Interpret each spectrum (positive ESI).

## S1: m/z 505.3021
392.2142(3)
357.2066(3)
308.1680(3)
249.1581(6) = C14H21N2O2+
230.1568(13)
229.1536(100) = C11H21N2O3+
226.1149(2)
195.0879(11) = C10H13NO3+•
183.1471(4)
178.0605(6) = C8H8N3O2+
167.0889(8)
155.0800(4) = C7H11N2O2+
137.0777(4)
136.0747(35) = C8H10NO+
132.1020(3)
110.0701(2)
86.0955(11) = C5H12N+
70.0656(10) = C4H8N+
Identity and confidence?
Tentatively CCC(C)C(NC(=O)C1CCCN1C(=O)C(NC(=O)C(N)Cc1ccc(O)cc1)C(C)CC)C(=O)O or a related isomer (C26H40N4O6, [M+H]+). Estimated probability 0.52. Eluted at 208 s.

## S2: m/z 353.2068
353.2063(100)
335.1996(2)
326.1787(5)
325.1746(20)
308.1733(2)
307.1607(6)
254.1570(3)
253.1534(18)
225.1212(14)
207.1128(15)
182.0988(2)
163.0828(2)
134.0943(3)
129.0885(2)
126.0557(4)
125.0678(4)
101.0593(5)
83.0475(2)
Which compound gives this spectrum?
Losses from the precursor: C2H4 to 325.1746. By mass alone: 101.0593 C5H9O2+. Eluted at 213 s.

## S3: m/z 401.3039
383.2946(98)
337.2527(45)
319.2405(28) = C24H31+ (C2H10O3 lost)
227.1777(24) = C17H23+
213.1616(43) = C16H21+
199.1473(24) = C15H19+
185.1317(31) = C14H17+
173.1312(44) = C13H17+
163.1111(28) = C11H15O+
161.1315(98) = C12H17+
159.1155(100) = C12H15+
147.1159(56) = C11H15+
145.1004(25) = C11H13+
135.1157(35) = C10H15+
133.1002(61) = C10H13+
121.1005(24) = C9H13+
119.0843(34) = C9H11+
105.0691(34) = C8H9+
Best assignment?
[M+H-2H2O]+ of C26H44O5; best candidate, uncertain: CCOC(=O)CCC(C)C1CCC2C3C(O)C(O)C4CC(O)CCC4(C)C3CCC12C. Class: Steroids and steroid derivatives. Estimated probability 0.55. Eluted at 353 s.
Structure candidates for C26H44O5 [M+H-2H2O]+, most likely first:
  CCOC(=O)CCC(C)C1CCC2C3C(O)C(O)C4CC(O)CCC4(C)C3CCC12C 0.55
  CC(CCC(=O)OCCO)C1CCC2C3C(O)CC4CC(O)CCC4(C)C3CCC12C 0.03
  none of these 0.42

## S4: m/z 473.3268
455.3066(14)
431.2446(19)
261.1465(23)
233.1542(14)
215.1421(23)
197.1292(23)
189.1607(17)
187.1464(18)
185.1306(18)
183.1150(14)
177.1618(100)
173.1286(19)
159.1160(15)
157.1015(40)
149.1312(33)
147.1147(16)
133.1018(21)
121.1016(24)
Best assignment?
Ion formula C29H45O5+; adduct and structure open. A better scan would help confirm this. Eluted at 360 s.

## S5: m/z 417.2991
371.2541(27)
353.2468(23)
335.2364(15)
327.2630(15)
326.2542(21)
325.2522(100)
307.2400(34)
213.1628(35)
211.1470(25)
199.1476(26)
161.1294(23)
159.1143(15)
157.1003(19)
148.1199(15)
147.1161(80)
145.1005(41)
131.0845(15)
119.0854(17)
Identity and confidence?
By mass alone: 157.1003 C12H13+, 147.1161 C11H15+, 145.1005 C11H13+, 131.0845 C10H11+, 119.0854 C9H11+. Eluted at 428 s.

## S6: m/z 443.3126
443.3118(100) = C26H44NaO4+ (precursor)
227.1712(2)
215.1772(2) = C16H23+
175.1478(4) = C13H19+
163.1465(3) = C12H19+
161.1306(4) = C12H17+
135.1158(3) = C10H15+
121.0995(5) = C9H13+
95.0877(2)
Which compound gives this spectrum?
Tentatively Obeticholic acid, CCC1C(O)C2C3CCC(C(C)CCC(=O)O)C3(C)CCC2C2(C)CCC(O)CC12 or a related isomer (C26H44O4, [M+Na]+). Class: Steroids and steroid derivatives. Estimated probability 0.66. Eluted at 442 s.
Structure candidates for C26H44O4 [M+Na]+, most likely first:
  Obeticholic acid, CCC1C(O)C2C3CCC(C(C)CCC(=O)O)C3(C)CCC2C2(C)CCC(O)CC12 0.48
  Dihomohyodeoxycholic acid, CC(CCCCC(=O)O)C1CCC2C3CC(O)C4CC(O)CCC4(C)C3CCC12C 0.06
  none of these 0.46

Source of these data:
Source: Mus musculus
Instrument: maXis
Run details: latitude and longitude as deposited: 34.15 N, 118.14 W; genotype: ChAT-Cre; material: cecal content; extract: 50% methanol; treatment: control (no stimulation); method: C18 UHPLC maXis positive; time: post-injection day 10
Project: Caltech - Metabolomics Mouse Gut Samples
